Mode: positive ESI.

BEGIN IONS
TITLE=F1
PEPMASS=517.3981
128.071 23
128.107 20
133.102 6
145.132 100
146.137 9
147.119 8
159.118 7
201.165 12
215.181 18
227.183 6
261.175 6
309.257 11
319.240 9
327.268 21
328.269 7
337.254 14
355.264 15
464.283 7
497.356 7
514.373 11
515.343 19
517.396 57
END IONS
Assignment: Ion formula probably C31H53N2O4+. Confidence 0.76. Observed at 4.8 min.
Peak formulas, by exact mass: m/z 517.396 precursor; m/z 355.264 C24H35O2+; m/z 327.268 C23H35O+; m/z 319.240 C19H31N2O2+; m/z 309.257 C23H33+; m/z 215.181 C16H23+; m/z 201.165 C15H21+; m/z 159.118 C12H15+; m/z 145.132 C7H17N2O+; m/z 133.102 C10H13+; m/z 128.107 C7H14NO+; m/z 128.071 C6H10NO2+

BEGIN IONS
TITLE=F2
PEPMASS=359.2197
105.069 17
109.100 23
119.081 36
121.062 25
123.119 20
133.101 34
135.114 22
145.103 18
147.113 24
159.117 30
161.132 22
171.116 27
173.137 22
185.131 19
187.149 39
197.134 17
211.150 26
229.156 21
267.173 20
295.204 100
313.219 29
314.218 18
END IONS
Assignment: Ion formula probably C22H31O4+. Observed at 4.8 min.

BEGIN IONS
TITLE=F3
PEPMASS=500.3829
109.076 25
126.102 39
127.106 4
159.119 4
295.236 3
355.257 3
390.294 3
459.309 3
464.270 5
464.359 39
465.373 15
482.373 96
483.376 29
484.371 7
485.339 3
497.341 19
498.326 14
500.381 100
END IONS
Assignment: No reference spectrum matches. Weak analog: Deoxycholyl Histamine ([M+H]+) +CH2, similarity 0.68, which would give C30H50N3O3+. Tentative formulas, best first: C30H50N3O3+, score 0.43. Losses from the precursor: H2O to 482.373. Fragments with one fitting formula: 109.076 C6H9N2+. Observed at 4.5 min.

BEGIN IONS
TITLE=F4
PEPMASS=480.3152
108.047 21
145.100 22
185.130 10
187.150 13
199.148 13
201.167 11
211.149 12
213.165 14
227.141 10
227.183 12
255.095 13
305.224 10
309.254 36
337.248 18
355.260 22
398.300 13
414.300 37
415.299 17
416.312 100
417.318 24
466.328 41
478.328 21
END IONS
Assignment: Ion formula probably C27H46NO4S+. This scan alone may not settle the call. Confidence 0.61. Observed at 4.7 min.
Ranked candidates for C27H45NO4S [M+H]+: CSCCNC(=O)CCC(C)C1CCC2C3C(=O)CC4CC(O)CCC4(C)C3CC(O)C12C, p=0.39; something else, p=0.61
Peak formulas, by exact mass: m/z 416.312 C26H42NO3+ loss of CH4OS; m/z 355.260 C24H35O2+; m/z 227.183 C14H27S+; m/z 227.141 C16H19O+; m/z 211.149 C16H19+; m/z 201.167 C12H25S+; m/z 199.148 C15H19+; m/z 187.150 C11H23S+; m/z 145.100 C11H13+; m/z 108.047 C3H10NOS+

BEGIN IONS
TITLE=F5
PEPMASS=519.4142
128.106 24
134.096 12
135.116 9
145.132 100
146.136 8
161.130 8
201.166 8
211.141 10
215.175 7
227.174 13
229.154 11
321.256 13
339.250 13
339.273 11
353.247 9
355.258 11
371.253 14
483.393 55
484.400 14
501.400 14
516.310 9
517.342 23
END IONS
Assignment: Ion formula probably C31H55N2O4+. Class: Steroids and steroid derivatives. Confidence 0.88. Observed at 4.9 min.
Ranked candidates for C31H54N2O4 [M+H]+: CC(=O)NCCCCCNC(=O)CCC(C)C1CCC2C3CCC4CC(O)CCC4(C)C3CC(O)C12C (in silico), p=0.10; something else, p=0.90
Peak formulas, by exact mass: m/z 501.400 C31H53N2O3+ loss of H2O; m/z 483.393 C31H51N2O2+ loss of 2 H2O; m/z 355.258 C19H35N2O4+; m/z 339.250 C20H35O4+; m/z 229.154 C11H21N2O3+; m/z 227.174 C12H23N2O2+; m/z 215.175 C11H23N2O2+; m/z 145.132 C7H17N2O+; m/z 135.116 C10H15+; m/z 134.096 C9H12N+; m/z 128.106 C7H14NO+

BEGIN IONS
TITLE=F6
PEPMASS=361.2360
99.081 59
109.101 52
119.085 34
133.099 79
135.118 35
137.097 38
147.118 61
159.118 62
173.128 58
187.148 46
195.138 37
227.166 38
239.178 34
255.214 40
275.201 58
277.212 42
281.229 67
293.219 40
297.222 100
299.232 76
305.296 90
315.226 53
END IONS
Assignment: Likely formula C22H32O4 ([M+H]+, ion C22H33O4+). Confidence 0.78. Observed at 4.9 min.
Peak formulas, by exact mass: m/z 297.222 C21H29O+ loss of CH2O2 + H2O; m/z 281.229 C21H29+ loss of CH4O4; m/z 275.201 C18H27O2+ loss of C4H6O2; m/z 239.178 C18H23+; m/z 195.138 C12H19O2+; m/z 187.148 C14H19+; m/z 159.118 C12H15+; m/z 135.118 C10H15+; m/z 133.099 C10H13+; m/z 119.085 C9H11+; m/z 109.101 C8H13+; m/z 99.081 C6H11O+

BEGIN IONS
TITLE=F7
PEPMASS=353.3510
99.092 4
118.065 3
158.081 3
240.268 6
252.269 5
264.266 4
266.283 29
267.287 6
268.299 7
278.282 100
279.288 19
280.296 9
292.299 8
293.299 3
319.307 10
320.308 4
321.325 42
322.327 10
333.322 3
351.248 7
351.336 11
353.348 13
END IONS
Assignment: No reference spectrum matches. Tentative formulas, best first: C22H45N2O+, score 0.56. If right, neutral C22H44N2O, [M+H]+. Assuming C22H45N2O+: peaks explained: 321.325 C21H41N2+, 319.307 C21H39N2+, 292.299 C20H38N+, 278.282 C19H36N+, 268.299 C18H38N+, 266.283 C18H36N+, 264.266 C18H34N+, 252.269 C17H34N+, 240.268 C16H34N+, 99.092 C5H11N2+. Losses from the precursor: CH4O to 321.325. Observed at 6.2 min.

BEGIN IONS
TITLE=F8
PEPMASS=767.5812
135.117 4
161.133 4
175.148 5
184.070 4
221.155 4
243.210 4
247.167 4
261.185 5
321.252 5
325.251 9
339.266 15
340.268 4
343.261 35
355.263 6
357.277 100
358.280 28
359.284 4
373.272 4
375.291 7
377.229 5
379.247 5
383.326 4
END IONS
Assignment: [M+H]+ of C48H78O7; a weak lead is CC(CCC(=O)OC1CCC2(C)C(CCC3C2CC(O)C2(C)C(C(C)CCC(=O)O)CCC32)C1)C1CCC2C3CCC4CC(O)CCC4(C)C3CC(O)C12C or something close to it. Confidence 0.52. Observed at 5.3 min.
Ranked candidates for C48H78O7 [M+H]+: CC(CCC(=O)OC1CCC2(C)C(C1)CC(O)C1C2CCC2(C)C(C(C)CCC(=O)O)CCC12)C1CCC2C3C(O)CC4CC(O)CCC4(C)C3CCC12C, p=0.12; CC(CCC(=O)OC1CCC2(C)C(CCC3C2CC(O)C2(C)C(C(C)CCC(=O)O)CCC32)C1)C1CCC2C3CCC4CC(O)CCC4(C)C3CC(O)C12C, p=0.08; CC(CCC(=O)O)C1CCC2C3C(O)CC4CC(OC(=O)CCC(C)C5CCC6C7CCC8CC(O)CCC8(C)C7CC(O)C56C)CCC4(C)C3CCC12C, p=0.03; CC(CCC(=O)OC1CCC2(C)C(C1)CC(O)C1C2CCC2(C)C(C(C)CCC(=O)O)CCC12)C1CCC2C3CC(O)C4CC(O)CCC4(C)C3CCC12C, p=0.03; CC(CCC(=O)OC1CC2CC(O)CCC2(C)C2CCC3(C)C(C(C)CCC(=O)O)CCC3C12)C1CCC2C3C(O)CC4CC(O)CCC4(C)C3CCC12C, p=0.03; something else, p=0.71
Peak formulas, by exact mass: m/z 379.247 C22H35O5+; m/z 375.291 C24H39O3+; m/z 373.272 C24H37O3+; m/z 357.277 C24H37O2+; m/z 355.263 C24H35O2+; m/z 343.261 C23H35O2+; m/z 339.266 C24H35O+; m/z 325.251 C23H33O+; m/z 261.185 C17H25O2+; m/z 247.167 C16H23O2+; m/z 243.210 C18H27+; m/z 221.155 C14H21O2+; m/z 175.148 C13H19+; m/z 161.133 C12H17+

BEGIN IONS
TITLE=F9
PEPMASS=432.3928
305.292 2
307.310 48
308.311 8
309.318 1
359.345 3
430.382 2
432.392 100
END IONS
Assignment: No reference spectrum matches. Tentative formulas, best first: C27H50N3O+, score 0.24. Observed at 5.9 min.

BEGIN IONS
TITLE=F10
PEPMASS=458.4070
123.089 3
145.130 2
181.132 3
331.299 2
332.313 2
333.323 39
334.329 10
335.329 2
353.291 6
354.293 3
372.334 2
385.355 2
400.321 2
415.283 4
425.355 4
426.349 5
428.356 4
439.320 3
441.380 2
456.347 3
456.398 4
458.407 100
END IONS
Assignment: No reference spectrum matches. Tentative formulas, best first: C29H52N3O+, score 0.61. If right, neutral C29H51N3O, [M+H]+. Assuming C29H52N3O+: fragments: 441.380 C29H49N2O+, 385.355 C26H45N2+, 372.334 C24H42N3+, 333.323 C22H41N2+, 331.299 C23H39O+, 181.132 C10H17N2O+. Observed at 6.1 min.

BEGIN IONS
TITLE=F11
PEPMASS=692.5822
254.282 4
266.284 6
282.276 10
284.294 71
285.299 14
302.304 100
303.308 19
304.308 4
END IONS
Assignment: Ion formula probably C42H78NO6+. Confidence 0.79. Observed at 5.5 min.
Peak formulas, by exact mass: m/z 302.304 C18H40NO2+; m/z 284.294 C18H38NO+; m/z 266.284 C18H36N+

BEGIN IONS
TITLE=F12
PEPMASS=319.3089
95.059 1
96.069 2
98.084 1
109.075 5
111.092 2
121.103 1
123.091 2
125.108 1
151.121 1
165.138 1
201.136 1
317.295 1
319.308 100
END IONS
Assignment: Ion formula probably C21H39N2+. Confidence 0.76. Observed at 6.0 min.
Peak formulas, by exact mass: m/z 319.308 precursor; m/z 165.138 C10H17N2+; m/z 125.108 C7H13N2+; m/z 123.091 C7H11N2+; m/z 111.092 C6H11N2+; m/z 109.075 C6H9N2+; m/z 95.059 C5H7N2+

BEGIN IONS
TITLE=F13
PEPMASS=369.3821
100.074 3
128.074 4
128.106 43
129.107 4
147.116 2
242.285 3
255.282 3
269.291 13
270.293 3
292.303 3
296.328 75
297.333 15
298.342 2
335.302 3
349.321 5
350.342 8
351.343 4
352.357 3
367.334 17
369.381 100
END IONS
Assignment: Ion formula probably C23H49N2O+. Confidence 0.54. Observed at 5.9 min.
Peak formulas, by exact mass: m/z 369.381 precursor; m/z 296.328 C20H42N+ loss of C3H7NO; m/z 128.106 C7H14NO+

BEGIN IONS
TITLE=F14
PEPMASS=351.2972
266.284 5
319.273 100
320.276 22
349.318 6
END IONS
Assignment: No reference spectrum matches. Tentative formulas, best first: C21H39N2O2+, score 0.63. Assuming C21H39N2O2+: peaks explained: 319.273 C20H35N2O+, 266.284 C18H36N+. Losses from the precursor: CH4O to 319.273. Observed at 6.0 min.

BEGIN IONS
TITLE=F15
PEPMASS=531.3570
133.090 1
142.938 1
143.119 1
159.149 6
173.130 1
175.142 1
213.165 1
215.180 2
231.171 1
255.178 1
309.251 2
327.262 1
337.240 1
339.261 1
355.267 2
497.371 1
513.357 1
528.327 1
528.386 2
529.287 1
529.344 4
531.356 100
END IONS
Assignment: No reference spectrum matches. No formula scored well. Losses from the precursor: H2S to 497.371. Fragments with one fitting formula: 143.119 C7H15N2O+. Observed at 4.9 min.

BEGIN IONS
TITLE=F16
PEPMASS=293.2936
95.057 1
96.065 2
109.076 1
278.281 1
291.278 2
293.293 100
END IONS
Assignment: Likely formula C19H36N2 ([M+H]+, ion C19H37N2+). Observed at 5.8 min.

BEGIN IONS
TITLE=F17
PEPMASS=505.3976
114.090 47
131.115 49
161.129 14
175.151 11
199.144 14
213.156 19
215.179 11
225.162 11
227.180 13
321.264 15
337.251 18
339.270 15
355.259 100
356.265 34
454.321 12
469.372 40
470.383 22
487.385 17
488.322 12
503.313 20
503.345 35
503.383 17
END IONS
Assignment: Ion formula probably C30H53N2O4+. Confidence 0.76. Observed at 4.7 min.
Ranked candidates for C30H52N2O4 [M+H]+: CC(CCC(=O)NCCCCCC(N)=O)C1CCC2C3C(O)CC4CC(O)CCC4(C)C3CCC12C, p=0.11; CC(=O)NCCCCNC(=O)CCC(C)C1CCC2C3CC(O)C4CC(O)CCC4(C)C3CCC12C (in silico), p=0.05; CC(=O)NCCCCNC(=O)CCC(C)C1CCC2C3CCC4CC(O)CCC4(C)C3CC(O)C12C (in silico), p=0.05; N-epsilon-Lithocholyllysine, CC(CCC(=O)NCCCCC(N)C(=O)O)C1CCC2C3CCC4CC(O)CCC4(C)C3CCC12C, p=0.05; something else, p=0.74
Peak formulas, by exact mass: m/z 487.385 C30H51N2O3+ loss of H2O; m/z 355.259 C19H35N2O4+; m/z 227.180 C17H23+; m/z 225.162 C17H21+; m/z 215.179 C16H23+; m/z 199.144 C10H19N2O2+; m/z 161.129 C7H17N2O2+; m/z 114.090 C6H12NO+

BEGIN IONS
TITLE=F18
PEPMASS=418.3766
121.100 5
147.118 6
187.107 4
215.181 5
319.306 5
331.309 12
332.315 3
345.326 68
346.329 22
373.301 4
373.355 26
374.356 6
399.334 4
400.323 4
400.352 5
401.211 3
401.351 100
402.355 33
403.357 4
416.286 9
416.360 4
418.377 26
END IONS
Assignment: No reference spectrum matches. No formula scored well. Losses from the precursor: NH3 to 401.351, CH3NO to 373.355. Observed at 6.0 min.

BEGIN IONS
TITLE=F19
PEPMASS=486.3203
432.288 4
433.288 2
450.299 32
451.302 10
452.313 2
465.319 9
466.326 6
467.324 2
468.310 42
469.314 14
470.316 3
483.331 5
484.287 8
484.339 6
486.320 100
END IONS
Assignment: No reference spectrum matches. No formula scored well. Losses from the precursor: H2O to 468.310, 2 H2O to 450.299, 3 H2O to 432.288. Observed at 4.4 min.

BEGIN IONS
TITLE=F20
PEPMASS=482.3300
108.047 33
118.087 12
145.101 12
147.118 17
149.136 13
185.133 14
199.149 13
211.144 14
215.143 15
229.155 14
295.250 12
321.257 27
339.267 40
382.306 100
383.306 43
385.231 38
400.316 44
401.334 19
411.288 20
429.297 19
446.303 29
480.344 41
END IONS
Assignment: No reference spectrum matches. No formula scored well. Fragments with one fitting formula: 145.101 C11H13+, 118.087 C5H12NO2+. Observed at 4.9 min.

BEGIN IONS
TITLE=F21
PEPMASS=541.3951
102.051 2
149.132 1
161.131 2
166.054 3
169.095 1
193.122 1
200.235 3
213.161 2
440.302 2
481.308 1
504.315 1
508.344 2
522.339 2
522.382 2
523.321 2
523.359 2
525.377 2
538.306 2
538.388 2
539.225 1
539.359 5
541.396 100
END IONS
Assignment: Ion formula probably C31H54N2NaO4+. Another ion of the same compound would help confirm this. Observed at 4.9 min.

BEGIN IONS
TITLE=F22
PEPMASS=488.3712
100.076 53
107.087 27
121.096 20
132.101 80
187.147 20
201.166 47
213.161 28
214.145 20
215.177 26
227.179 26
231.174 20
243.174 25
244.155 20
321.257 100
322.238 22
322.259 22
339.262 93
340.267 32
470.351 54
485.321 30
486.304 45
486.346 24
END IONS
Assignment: Ion formula C30H50NO4+; adduct and structure open. Observed at 5.6 min.

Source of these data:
Source given for the study: animalia
Acquired on: maXis
Preparation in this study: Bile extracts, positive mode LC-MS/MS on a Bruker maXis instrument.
Material: bile
Method: positive mode LC-MS/MS, maXis
Data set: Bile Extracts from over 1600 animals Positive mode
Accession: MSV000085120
